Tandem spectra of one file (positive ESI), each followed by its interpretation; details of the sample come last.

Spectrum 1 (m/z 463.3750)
57.071, 0.124 C4H9+
69.070, 0.083 C5H9+
71.086, 0.081 C5H11+
81.070, 0.106 C6H9+
83.086, 0.109 C6H11+
85.102, 0.061 C6H13+
93.070, 0.049 C7H9+
95.086, 0.095 C7H11+
97.102, 0.091 C7H13+
109.102, 0.080 C8H13+
111.117, 0.079 C8H15+
121.101, 0.058 C9H13+
123.117, 0.059 C9H15+
133.101, 0.050 C10H13+
135.117, 0.056 C10H15+
137.060, 0.159 C8H9O2+
139.075, 0.106 C8H11O2+
147.116, 0.051 C11H15+
149.132, 0.051 C11H17+
151.075, 0.061 C9H11O2+
167.070, 0.198 C9H11O3+
173.133, 0.051 C13H17+
177.091, 0.516 C11H13O2+
179.070, 0.297 C10H11O3+
187.148, 0.041 C14H19+
193.085, 0.043 C11H13O3+
235.131, 0.089
287.054, 0.568
385.346, 0.071 C27H45O+ (loss of C2H6O3)
389.193, 0.043
399.363, 0.075 C28H47O+ (loss of CH2O2 + H2O)
403.356, 0.371 C27H47O2+ (loss of C2H4O2)
417.371, 0.129 C28H49O2+ (loss of CH2O2)
427.357, 0.219 C29H47O2+ (loss of 2 H2O)
445.367, 1.000 C29H49O3+ (loss of H2O)
Annotation: Ion C29H51O4+, likely [M+H]+ of C29H50O4; structure open. Retention 457 s.
Possible structures for C29H50O4 [M+H]+ (probability): Alpha-Tocospiro A, CC(=O)C1(O)C(C)=C(C)C(=O)C12CCC(C)(CCCC(C)CCCC(C)CCCC(C)C)O2 (9%); CC1=C(C)C(=O)C2(CCC(C)(O)CCCC(C)CCCC(C)CCCC(C)C)OC2(C)C1=O (5%); CC(=O)C12OC(C)(CCCC(C)CCCC(C)CCCC(C)C)CCC1(O)C(=O)C(C)=C2C (4%); CC1=C(CCC(C)(O)CCCC(C)CCCC(C)CCCC(C)C)C(=O)C2(C)OC2(C)C1=O (4%); none of these (78%)

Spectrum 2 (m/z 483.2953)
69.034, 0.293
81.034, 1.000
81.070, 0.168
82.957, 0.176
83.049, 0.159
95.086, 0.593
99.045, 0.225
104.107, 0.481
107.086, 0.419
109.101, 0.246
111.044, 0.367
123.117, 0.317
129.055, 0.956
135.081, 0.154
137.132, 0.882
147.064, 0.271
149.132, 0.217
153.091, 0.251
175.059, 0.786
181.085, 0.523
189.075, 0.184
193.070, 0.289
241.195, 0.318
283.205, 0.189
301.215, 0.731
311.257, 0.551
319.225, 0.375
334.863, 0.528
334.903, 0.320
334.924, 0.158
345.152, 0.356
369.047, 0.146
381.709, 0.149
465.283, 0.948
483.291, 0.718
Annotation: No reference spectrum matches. Formula: undetermined. By mass alone: 149.132 C11H17+, 137.132 C10H17+, 135.081 C9H11O+, 129.055 C6H9O3+, 123.117 C9H15+, 111.044 C6H7O2+, 109.101 C8H13+, 107.086 C8H11+, 104.107 C5H14NO+, 99.045 C5H7O2+, 95.086 C7H11+, 83.049 C5H7O+, 81.070 C6H9+, 81.034 C5H5O+, 69.034 C4H5O+. Retention 404 s.

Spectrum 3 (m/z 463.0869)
287.054, 1.000 C15H11O6+ (loss of C6H8O6)
463.086, 0.211 C21H19O12+ precursor
Annotation: [M+H]+ of C21H18O12; a weak lead is Scutellarein-7-glucuronide, O=C(O)C1OC(Oc2cc3oc(-c4ccc(O)cc4)cc(=O)c3c(O)c2O)C(O)C(O)C1O or something close to it. Retention 404 s.
Possible structures (probability): Scutellarein-7-glucuronide, O=C(O)C1OC(Oc2cc3oc(-c4ccc(O)cc4)cc(=O)c3c(O)c2O)C(O)C(O)C1O as [M+H]+ (22%); Luteolin 7-glucuronide, O=C(O)C1OC(Oc2cc(O)c3c(=O)cc(-c4ccc(O)c(O)c4)oc3c2)C(O)C(O)C1O as [M+H]+ (15%); O=C(O)C1OC(Oc2cc3c(O)cc(O)cc3[o+]c2-c2ccc(O)c(O)c2)C(O)C(O)C1O as [M]+ (10%); O=C(O)C1OC(Oc2cc(O)c3cc(O)c(-c4ccc(O)c(O)c4)[o+]c3c2)C(O)C(O)C1O as [M]+ (10%); O=C(O)C1OC(Oc2cc(-c3[o+]c4cc(O)cc(O)c4cc3O)ccc2O)C(O)C(O)C1O as [M]+ (4%); none of these (39%)

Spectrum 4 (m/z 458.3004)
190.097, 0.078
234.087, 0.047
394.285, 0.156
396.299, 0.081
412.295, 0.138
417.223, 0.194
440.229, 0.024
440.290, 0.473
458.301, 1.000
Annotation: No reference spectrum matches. Formula: undetermined. Precursor loses H2O to 440.290, CH2O2 to 412.295, CH2O2 + H2O to 394.285. Retention 370 s.

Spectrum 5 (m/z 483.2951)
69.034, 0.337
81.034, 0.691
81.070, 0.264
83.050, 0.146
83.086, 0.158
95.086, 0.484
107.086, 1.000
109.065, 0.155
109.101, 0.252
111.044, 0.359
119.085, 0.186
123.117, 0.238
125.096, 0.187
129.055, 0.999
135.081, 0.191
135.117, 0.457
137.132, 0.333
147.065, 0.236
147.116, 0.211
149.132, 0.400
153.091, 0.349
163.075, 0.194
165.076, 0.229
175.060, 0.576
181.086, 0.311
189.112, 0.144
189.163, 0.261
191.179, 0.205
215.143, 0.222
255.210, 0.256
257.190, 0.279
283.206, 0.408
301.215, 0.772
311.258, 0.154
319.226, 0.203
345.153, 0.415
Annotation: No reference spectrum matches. Formula candidates: C26H43O8+, score 0.82. Assuming C26H43O8+: fragment formulas: 345.153 C16H25O8+, 319.226 C20H31O3+, 311.258 C19H35O3+, 301.215 C20H29O2+, 257.190 C18H25O+, 255.210 C19H27+, 215.143 C15H19O+, 191.179 C14H23+, 189.163 C14H21+, 189.112 C9H17O4+, 181.086 C10H13O3+, 175.060 C7H11O5+, 165.076 C6H13O5+, 163.075 C10H11O2+, 153.091 C9H13O2+, 149.132 C11H17+, 147.116 C11H15+, 147.065 C6H11O4+, 137.132 C10H17+, 135.117 C10H15+, 135.081 C9H11O+, 129.055 C6H9O3+, 125.096 C8H13O+, 123.117 C9H15+, 119.085 C9H11+, 111.044 C6H7O2+, 109.101 C8H13+, 109.065 C7H9O+, 107.086 C8H11+, 95.086 C7H11+, 83.086 C6H11+, 83.050 C5H7O+, 81.070 C6H9+, 81.034 C5H5O+, 69.034 C4H5O+. Retention 435 s.

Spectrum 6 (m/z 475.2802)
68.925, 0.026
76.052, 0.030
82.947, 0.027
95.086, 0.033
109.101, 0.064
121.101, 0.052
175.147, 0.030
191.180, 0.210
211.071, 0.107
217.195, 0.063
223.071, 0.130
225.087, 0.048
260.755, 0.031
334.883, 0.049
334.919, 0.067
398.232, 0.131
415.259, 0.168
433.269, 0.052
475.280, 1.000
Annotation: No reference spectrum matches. Formula candidates: C26H39N2O6+, score 0.39. Precursor loses C2H2O to 433.269, C2H4O2 to 415.259. By mass alone: 121.101 C9H13+, 109.101 C8H13+, 95.086 C7H11+. Retention 426 s.

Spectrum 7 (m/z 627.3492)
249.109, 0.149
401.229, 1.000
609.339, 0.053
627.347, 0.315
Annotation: Best ion formula, uncertain: C33H54O9P+. What was isolated is the M+2 isotope of that ion. Retention 502 s.

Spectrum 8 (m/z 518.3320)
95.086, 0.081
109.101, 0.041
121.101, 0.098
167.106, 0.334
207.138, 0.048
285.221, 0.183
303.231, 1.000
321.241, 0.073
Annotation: Ion C26H48NO9+, likely [M+NH4]+ of C26H44O9; structure open. Some main peaks are unassigned, so the spectrum may be mixed. Retention 374 s.

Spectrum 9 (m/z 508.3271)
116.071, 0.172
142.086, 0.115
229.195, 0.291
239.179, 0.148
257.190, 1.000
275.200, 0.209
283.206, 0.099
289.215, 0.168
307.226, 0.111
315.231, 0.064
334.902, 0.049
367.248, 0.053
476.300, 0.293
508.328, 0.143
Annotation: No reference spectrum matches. Formula candidates: C28H46NO7+, score 0.82. Assuming C28H46NO7+: fragments: 476.300 C27H42NO6+, 367.248 C21H35O5+, 315.231 C21H31O2+, 307.226 C19H31O3+, 289.215 C19H29O2+, 283.206 C20H27O+, 275.200 C18H27O2+, 257.190 C18H25O+, 239.179 C18H23+, 229.195 C17H25+, 142.086 C7H12NO2+, 116.071 C5H10NO2+. Precursor loses CH4O to 476.300. Retention 439 s.

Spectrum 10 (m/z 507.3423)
84.081, 0.309 C5H10N+
95.086, 0.054 C7H11+
121.101, 0.057 C9H13+
135.117, 0.053 C10H15+
195.003, 0.051
217.194, 0.054 C16H25+
261.221, 0.056 C18H29O+
334.855, 0.091
334.893, 0.064
335.258, 0.208 C21H35O3+ (loss of C7H12N2O3)
383.305, 0.240 C25H39N2O+ (loss of C3H8O5)
429.311, 1.000 C26H41N2O3+ (loss of C2H6O3)
447.320, 0.041 C26H43N2O4+ (loss of C2H4O2)
489.268, 0.051
489.331, 0.404 C28H45N2O5+ (loss of H2O)
Annotation: Best ion formula, uncertain: C28H47N2O6+. Retention 381 s.

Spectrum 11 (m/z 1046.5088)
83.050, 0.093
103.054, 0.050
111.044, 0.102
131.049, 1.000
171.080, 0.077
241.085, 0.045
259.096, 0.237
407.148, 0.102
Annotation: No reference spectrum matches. Formula: undetermined. By mass alone: 111.044 C6H7O2+, 83.050 C5H7O+. Retention 482 s.

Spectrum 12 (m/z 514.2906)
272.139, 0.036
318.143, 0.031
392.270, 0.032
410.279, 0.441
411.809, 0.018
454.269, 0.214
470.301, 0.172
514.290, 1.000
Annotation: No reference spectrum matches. Formula candidates: C24H46NNaO7P+, score 0.30. Precursor loses CO2 to 470.301, C2H4O2 to 454.269. Retention 371 s.

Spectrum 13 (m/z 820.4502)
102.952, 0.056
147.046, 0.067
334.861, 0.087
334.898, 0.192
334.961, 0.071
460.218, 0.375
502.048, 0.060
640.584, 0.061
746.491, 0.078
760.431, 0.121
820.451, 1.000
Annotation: Best ion formula, uncertain: C42H68NaO14+. What was isolated is the M+1 isotope of that ion. Retention 417 s.

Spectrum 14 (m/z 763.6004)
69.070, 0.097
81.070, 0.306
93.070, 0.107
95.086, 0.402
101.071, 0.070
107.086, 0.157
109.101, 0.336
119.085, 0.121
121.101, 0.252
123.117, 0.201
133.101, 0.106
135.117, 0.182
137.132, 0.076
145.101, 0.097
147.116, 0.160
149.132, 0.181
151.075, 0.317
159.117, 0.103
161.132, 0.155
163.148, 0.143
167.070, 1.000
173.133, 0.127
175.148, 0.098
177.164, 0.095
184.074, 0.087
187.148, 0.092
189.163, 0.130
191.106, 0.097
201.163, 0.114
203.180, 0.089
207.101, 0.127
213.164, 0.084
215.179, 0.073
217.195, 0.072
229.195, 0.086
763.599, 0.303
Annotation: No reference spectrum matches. Formula: undetermined. By mass alone: 173.133 C13H17+, 163.148 C12H19+, 161.132 C12H17+, 159.117 C12H15+, 149.132 C11H17+, 147.116 C11H15+, 145.101 C11H13+, 137.132 C10H17+, 135.117 C10H15+, 133.101 C10H13+, 123.117 C9H15+, 121.101 C9H13+, 119.085 C9H11+, 109.101 C8H13+, 107.086 C8H11+, 101.071 C4H9N2O+, 95.086 C7H11+, 93.070 C7H9+, 81.070 C6H9+, 69.070 C5H9+. Retention 476 s.

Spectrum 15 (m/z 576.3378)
85.029, 0.141 C4H5O2+
95.086, 0.046 C7H11+
109.101, 0.044 C8H13+
127.039, 0.118 C6H7O3+
145.049, 0.151 C6H9O4+
155.070, 0.043 C8H11O3+
163.060, 0.050 C6H11O5+
173.045, 0.043 C7H9O5+
180.086, 0.054
181.086, 0.771 C10H13O3+
191.107, 0.095 C12H15O2+
198.097, 0.111 C6H16NO6+
229.195, 0.253 C17H25+
239.180, 0.065 C18H23+
255.208, 0.041
257.189, 0.337 C18H25O+
273.222, 0.041 C19H29O+
275.200, 0.288 C18H27O2+
283.205, 0.261 C20H27O+
301.216, 1.000 C20H29O2+
319.226, 0.577 C20H31O3+
325.128, 0.123
334.882, 0.066
336.253, 0.070 C20H34NO3+
343.138, 0.128 C16H23O8+
378.263, 0.054 C22H36NO4+ (loss of C6H14O7)
419.243, 0.046
445.258, 0.072 C26H37O6+ (loss of C2H13NO5)
463.267, 0.233 C26H39O7+ (loss of C2H11NO4)
481.278, 0.213 C26H41O8+ (loss of C2H9NO3)
Annotation: Ion C28H50NO11+, likely [M+NH4]+ of C28H46O11; structure open. Retention 406 s.

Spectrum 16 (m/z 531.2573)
95.086, 0.136 C7H11+
109.101, 0.105 C8H13+
111.044, 0.238 C6H7O2+
119.085, 0.101 C9H11+
121.101, 0.129 C9H13+
125.060, 0.091 C7H9O2+
127.039, 0.259 C6H7O3+
133.101, 0.089 C10H13+
135.117, 0.178 C10H15+
139.075, 0.122 C8H11O2+
159.116, 0.125 C12H15+
191.106, 0.109 C12H15O2+
205.122, 0.151 C13H17O2+
217.122, 0.194 C14H17O2+
219.138, 0.100 C14H19O2+
229.122, 0.207 C15H17O2+
231.137, 0.170 C15H19O2+
245.153, 0.169 C16H21O2+
255.137, 0.160 C17H19O2+
257.153, 0.303 C17H21O2+
259.169, 0.377 C17H23O2+
269.153, 0.092 C18H21O2+
299.200, 0.237 C20H27O2+
301.216, 1.000 C20H29O2+
311.199, 0.117 C21H27O2+
313.216, 0.219 C21H29O2+
337.216, 0.100 C23H29O2+ (loss of C6H10O7)
341.212, 0.089 C22H29O3+ (loss of C7H10O6)
351.195, 0.129 C23H27O3+ (loss of C6H12O6)
373.216, 0.106 C26H29O2+ (loss of C3H10O7)
391.226, 0.292 C26H31O3+ (loss of C3H8O6)
409.236, 0.173 C26H33O4+ (loss of C3H6O5)
473.215, 0.132 C26H33O8+ (loss of C3H6O)
495.236, 0.105 C29H35O7+ (loss of 2 H2O)
513.248, 0.152 C29H37O8+ (loss of H2O)
531.258, 0.177 C29H39O9+ precursor
Annotation: Best ion formula, uncertain: C29H39O9+. Retention 369 s.

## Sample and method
Sample origin: Vitex agnus-castus
Acquired on: Orbitrap Fusion
Setting: botanical garden, adult live plants
Material: flower
Data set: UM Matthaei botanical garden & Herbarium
